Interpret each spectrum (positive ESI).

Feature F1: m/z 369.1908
120.081 : 4
189.127 : 100 [C13H17O+]
207.065 : 10 [C11H11O4+]
278.964 : 6
300.725 : 5
-> Best ion formula, uncertain: C19H29O7+. Elutes at 7.3 min.

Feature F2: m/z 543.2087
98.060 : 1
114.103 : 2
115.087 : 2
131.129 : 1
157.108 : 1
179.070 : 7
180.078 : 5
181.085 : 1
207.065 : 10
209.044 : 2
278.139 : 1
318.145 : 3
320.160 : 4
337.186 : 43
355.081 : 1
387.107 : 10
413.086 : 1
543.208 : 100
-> Fragments with one fitting formula: 115.087 C5H11N2O+, 114.103 C5H12N3+. Formula candidates: C26H31N4O9+, score 0.10. Elutes at 7.5 min.

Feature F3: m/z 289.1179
61.917 : 2
62.906 : 2
70.066 : 24 [C4H8N+]
86.060 : 26 [C4H8NO+]
96.995 : 4
121.065 : 3 [C8H9O+]
158.060 : 3 [C10H8NO+]
159.080 : 6 [C11H11O+]
227.118 : 5 [C14H15N2O+]
267.166 : 3
271.170 : 10
289.119 : 100 [C15H17N2O4+ (precursor)]
-> Best ion formula, uncertain: C15H17N2O4+. Elutes at 7.6 min.

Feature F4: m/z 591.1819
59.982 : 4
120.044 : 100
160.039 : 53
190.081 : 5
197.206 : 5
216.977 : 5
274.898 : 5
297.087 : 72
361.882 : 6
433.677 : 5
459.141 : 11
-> Neutral losses: C5H8O4 to 459.141. Formula candidates: C27H31N2O13+, score 0.24. Elutes at 7.6 min.

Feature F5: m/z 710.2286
69.055 : 10
177.054 : 100 [C10H9O3+]
195.065 : 9 [C10H11O4+]
209.043 : 11
339.106 : 30
404.487 : 4
-> Likely formula C32H36O17 ([M+NH4]+, ion C32H40NO17+). Elutes at 7.6 min.

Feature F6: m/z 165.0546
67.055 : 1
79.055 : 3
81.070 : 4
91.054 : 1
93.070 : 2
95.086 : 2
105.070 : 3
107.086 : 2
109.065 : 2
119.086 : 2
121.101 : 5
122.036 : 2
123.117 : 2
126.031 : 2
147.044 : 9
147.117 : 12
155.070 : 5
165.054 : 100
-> Best ion formula, uncertain: C9H9O3+. Elutes at 7.7 min.

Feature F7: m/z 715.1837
231.026 : 21 [C10H8NaO5+]
245.119 : 5
351.157 : 6 [C20H24NaO4+]
507.148 : 48 [C22H28NaO12+]
642.216 : 5
659.278 : 6
715.183 : 100 [C32H36NaO17+ (precursor)]
-> Best ion formula, uncertain: C32H36NaO17+. Elutes at 7.8 min.

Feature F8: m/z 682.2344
71.050 : 5 [C4H7O+]
85.029 : 5 [C4H5O2+]
111.044 : 12 [C6H7O2+]
127.039 : 3
129.054 : 5 [C6H9O3+]
131.049 : 69 [C9H7O+]
149.060 : 15 [C9H9O2+]
209.044 : 100 [C10H9O5+]
257.080 : 6 [C15H13O4+]
275.091 : 4 [C15H15O5+]
277.106 : 2
293.069 : 2
293.102 : 33 [C15H17O6+]
319.082 : 8 [C16H15O7+]
385.128 : 4 [C21H21O7+]
403.138 : 5 [C21H23O8+]
439.160 : 2
465.117 : 3
-> Best ion formula, uncertain: C31H40NO16+. This ion alone may not settle the call. Elutes at 8.0 min.

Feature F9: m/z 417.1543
68.028 : 9
141.962 : 2
161.060 : 2
167.070 : 83 [C9H11O3+]
173.059 : 11 [C11H9O2+]
181.049 : 38 [C9H9O4+]
191.070 : 14 [C11H11O3+]
195.065 : 4 [C10H11O4+]
205.086 : 6 [C12H13O3+]
219.101 : 2
233.081 : 13 [C13H13O4+]
235.096 : 7 [C13H15O4+]
247.261 : 2
263.091 : 2
352.997 : 2
387.144 : 15 [C21H23O7+]
399.145 : 4 [C22H23O7+]
417.154 : 100 [C22H25O8+ (precursor)]
-> [M+H-H2O]+ of C22H26O9; best candidate, uncertain: Ciwujiatone, COc1cc(C(=O)C2COC(c3cc(OC)c(O)c(OC)c3)C2CO)cc(OC)c1O. Class: Furanoid lignans. Elutes at 8.0 min.
Candidates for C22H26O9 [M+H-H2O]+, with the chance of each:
59% Ciwujiatone, COc1cc(C(=O)C2COC(c3cc(OC)c(O)c(OC)c3)C2CO)cc(OC)c1O
3% COc1cc(C2OCC3C2COC3(O)c2cc(OC)c(O)c(OC)c2)cc(OC)c1O (in silico)
38% not listed

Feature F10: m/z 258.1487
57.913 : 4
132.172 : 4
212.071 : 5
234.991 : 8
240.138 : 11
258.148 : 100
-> Composition C16H20NO2+; not identified further. Elutes at 8.1 min.

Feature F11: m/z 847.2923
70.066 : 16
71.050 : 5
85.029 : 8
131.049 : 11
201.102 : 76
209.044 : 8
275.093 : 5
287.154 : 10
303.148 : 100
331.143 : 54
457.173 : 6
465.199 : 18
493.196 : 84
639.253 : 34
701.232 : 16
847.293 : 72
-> Fragments with one fitting formula: 85.029 C4H5O2+, 70.066 C4H8N+. Elutes at 8.3 min.

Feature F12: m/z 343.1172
137.060 : 10 [C8H9O2+]
143.049 : 3
175.076 : 6 [C11H11O2+]
201.054 : 14 [C12H9O3+]
219.064 : 2
233.059 : 7 [C16H9O2+]
237.090 : 8 [C16H13O2+]
247.075 : 3
265.085 : 28 [C17H13O3+]
283.096 : 5 [C17H15O4+]
292.073 : 5
293.080 : 26 [C18H13O4+]
297.080 : 2
297.112 : 15 [C18H17O4+]
307.096 : 37 [C19H15O4+]
310.084 : 4
325.107 : 100 [C19H17O5+]
343.116 : 16 [C19H19O6+ (precursor)]
-> Tentatively Decarboxylated 8,5'-diferulic acid, COc1cc(C=Cc2cc(C=CC(=O)O)cc(OC)c2O)ccc1O or a related isomer (C19H18O6, [M+H]+). Elutes at 8.6 min.
Candidates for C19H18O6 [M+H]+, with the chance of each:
9% Decarboxylated 8,5'-diferulic acid, COc1cc(C=Cc2cc(C=CC(=O)O)cc(OC)c2O)ccc1O
9% COc1cc(C=Cc2cc(O)c(OC)cc2C=CC(=O)O)ccc1O
82% not listed

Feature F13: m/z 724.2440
74.066 : 4
89.957 : 4
96.994 : 4
109.869 : 4
191.070 : 100 [C11H11O3+]
245.745 : 4
246.300 : 4
353.121 : 18
364.115 : 4
-> Best ion formula, uncertain: C33H42NO17+. Elutes at 8.7 min.

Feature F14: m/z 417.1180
132.057 : 4 [C9H8O+•]
160.052 : 4 [C10H8O2+•]
161.059 : 22 [C10H9O2+]
167.070 : 6 [C9H11O3+]
179.070 : 5 [C10H11O3+]
180.078 : 7 [C10H12O3+•]
191.070 : 5 [C11H11O3+]
192.078 : 16 [C11H12O3+•]
193.086 : 4 [C11H13O3+]
207.028 : 10 [C10H7O5+]
210.088 : 4 [C11H14O4+•]
221.044 : 7 [C11H9O5+]
233.044 : 3 [C12H9O5+]
263.055 : 7 [C13H11O6+]
367.081 : 28 [C20H15O7+]
387.105 : 3
399.107 : 10 [C21H19O8+]
417.117 : 100 [C21H21O9+ (precursor)]
-> Tentatively Cleomiscosin C, COc1cc(C2Oc3c(OC)cc4ccc(=O)oc4c3OC2CO)cc(OC)c1O or a related isomer (C21H20O9, [M+H]+). Class: Coumarinolignans. Elutes at 8.8 min.
Candidates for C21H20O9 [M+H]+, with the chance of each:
23% Cleomiscosin C, COc1cc(C2Oc3c(OC)cc4ccc(=O)oc4c3OC2CO)cc(OC)c1O
10% Clemiscosin D, COc1cc(C2Oc3c(c(OC)cc4ccc(=O)oc34)OC2CO)cc(OC)c1O
4% Aleuritin, COc1cc(C2Oc3c(OC)cc4oc(=O)ccc4c3OC2CO)cc(OC)c1O
63% not listed

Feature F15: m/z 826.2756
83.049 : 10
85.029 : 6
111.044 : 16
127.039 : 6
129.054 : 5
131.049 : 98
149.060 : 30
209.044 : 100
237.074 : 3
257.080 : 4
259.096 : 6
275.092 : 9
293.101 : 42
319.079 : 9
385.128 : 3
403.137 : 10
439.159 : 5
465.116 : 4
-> Fragments with one fitting formula: 127.039 C6H7O3+, 111.044 C6H7O2+, 85.029 C4H5O2+, 83.049 C5H7O+. Elutes at 8.9 min.

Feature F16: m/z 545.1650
67.899 : 8
67.902 : 6
96.060 : 4
129.863 : 4
165.055 : 4 [C9H9O3+]
175.923 : 4
177.053 : 5
191.070 : 47 [C11H11O3+]
221.080 : 100 [C12H13O4+]
264.214 : 4
273.184 : 5
341.099 : 4
347.219 : 5
365.121 : 6
365.232 : 27
383.128 : 4
-> Best ion formula, uncertain: C27H29O12+. Elutes at 8.9 min.

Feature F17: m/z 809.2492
71.050 : 4 [C4H7O+]
83.049 : 9 [C5H7O+]
85.029 : 6 [C4H5O2+]
97.029 : 4
103.055 : 2
111.044 : 8 [C6H7O2+]
115.986 : 2
127.039 : 4
129.054 : 5 [C6H9O3+]
131.049 : 100 [C9H7O+]
149.060 : 22 [C9H9O2+]
209.044 : 86 [C10H9O5+]
257.081 : 3
275.091 : 8 [C15H15O5+]
293.101 : 36 [C15H17O6+]
403.135 : 3
439.160 : 5 [C21H27O10+]
612.210 : 2
-> Best ion formula, uncertain: C37H45O20+. Elutes at 8.9 min.

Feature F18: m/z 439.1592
71.050 : 19 [C4H7O+]
83.049 : 3
85.029 : 34 [C4H5O2+]
103.055 : 3
109.028 : 2
111.044 : 4
127.038 : 2
129.055 : 15 [C6H9O3+]
131.049 : 100 [C9H7O+]
147.065 : 3
149.060 : 2
233.081 : 3
273.094 : 2
275.091 : 5 [C15H15O5+]
277.107 : 5 [C15H17O5+]
293.101 : 7 [C15H17O6+]
421.145 : 3
439.156 : 7 [C21H27O10+ (precursor)]
-> Tentatively CC1OC(OCC2OC(OC(=O)C=Cc3ccccc3)C(O)C(O)C2O)C(O)C(O)C1O or a related isomer (C21H28O11, [M+H-H2O]+). Class: Cinnamic acids and derivatives. Elutes at 9.1 min.
Candidates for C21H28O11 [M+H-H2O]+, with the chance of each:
18% CC1OC(OCC2OC(OC(=O)C=Cc3ccccc3)C(O)C(O)C2O)C(O)C(O)C1O
82% not listed

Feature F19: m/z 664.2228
68.932 : 6
68.935 : 9
71.050 : 5 [C4H7O+]
77.011 : 3
85.029 : 9 [C4H5O2+]
111.044 : 11 [C6H7O2+]
118.933 : 4
129.055 : 8 [C6H9O3+]
131.049 : 100 [C9H7O+]
149.059 : 21 [C9H9O2+]
209.044 : 95 [C10H9O5+]
275.091 : 6 [C15H15O5+]
293.101 : 40 [C15H17O6+]
319.082 : 7 [C16H15O7+]
403.137 : 5
426.473 : 4
439.163 : 5
-> Best ion formula, uncertain: C31H38NO15+. Elutes at 9.2 min.

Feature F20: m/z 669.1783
104.970 : 1
131.049 : 1
169.048 : 1
181.938 : 1
231.026 : 24 [C10H8NaO5+]
249.036 : 1
299.181 : 1
315.083 : 4
438.122 : 1
461.141 : 50 [C21H26NaO10+]
523.122 : 1
588.429 : 1
669.178 : 100 [C31H34NaO15+ (precursor)]
-> Best ion formula, uncertain: C31H34NaO15+. Elutes at 9.2 min.

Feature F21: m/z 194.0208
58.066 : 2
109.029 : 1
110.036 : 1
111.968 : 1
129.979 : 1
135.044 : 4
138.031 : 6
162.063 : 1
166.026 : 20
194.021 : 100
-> Neutral losses: CO to 166.026. Formula candidates: C5H9NO5P+, score 0.30. Elutes at 9.2 min.

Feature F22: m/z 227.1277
81.070 : 6 [C6H9+]
83.086 : 5 [C6H11+]
95.086 : 15 [C7H11+]
100.112 : 41
107.086 : 7 [C8H11+]
114.091 : 6
114.961 : 5
121.101 : 8 [C9H13+]
135.117 : 26 [C10H15+]
145.101 : 10 [C11H13+]
163.111 : 47 [C11H15O+]
167.070 : 18 [C9H11O3+]
173.133 : 5
177.054 : 12
181.122 : 23 [C11H17O2+]
209.081 : 4
209.166 : 28
227.127 : 100 [C12H19O4+ (precursor)]
-> Likely formula C12H18O4 ([M+H]+, ion C12H19O4+). Elutes at 9.4 min.

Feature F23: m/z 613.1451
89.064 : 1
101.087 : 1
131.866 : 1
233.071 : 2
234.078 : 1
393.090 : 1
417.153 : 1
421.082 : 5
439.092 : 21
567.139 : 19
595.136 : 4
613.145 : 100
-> Neutral losses: H2O to 595.136, CH2O2 to 567.139. Formula candidates: C30H27F2N2O8S+, score 0.73; C29H31ClNaO11+, score 0.24. Top candidate: [M+H]+ of C30H26F2N2O8S. Assuming C30H27F2N2O8S+: peaks explained: 595.136 C30H25F2N2O7S+, 567.139 C29H25F2N2O6S+, 234.078 C6H14F2NO6+, 233.071 C15H9N2O+. Elutes at 9.6 min.

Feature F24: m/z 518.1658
64.884 : 3
96.996 : 5
109.029 : 3
131.049 : 71 [C9H7O+]
149.059 : 23 [C9H9O2+]
207.912 : 3
209.044 : 100 [C10H9O5+]
275.093 : 6
293.102 : 30 [C15H17O6+]
313.765 : 4
338.065 : 5
430.940 : 3
-> Best ion formula, uncertain: C25H28NO11+. Elutes at 9.8 min.

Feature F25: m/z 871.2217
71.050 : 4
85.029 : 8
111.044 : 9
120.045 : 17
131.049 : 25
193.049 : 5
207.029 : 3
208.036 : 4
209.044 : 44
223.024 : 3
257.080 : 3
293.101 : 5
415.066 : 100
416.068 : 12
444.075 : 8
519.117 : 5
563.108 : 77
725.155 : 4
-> Fragments with one fitting formula: 111.044 C6H7O2+, 85.029 C4H5O2+. Elutes at 9.8 min.

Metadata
Source: Solanum
MS platform: Q Exactive Plus
Preparation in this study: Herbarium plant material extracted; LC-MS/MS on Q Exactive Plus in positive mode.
Method: positive mode, Q Exactive Plus
Material: herbarium plant specimen
Project: RFA Herbarium Solanum samples 2018
Keywords: Solanum, Herbarium
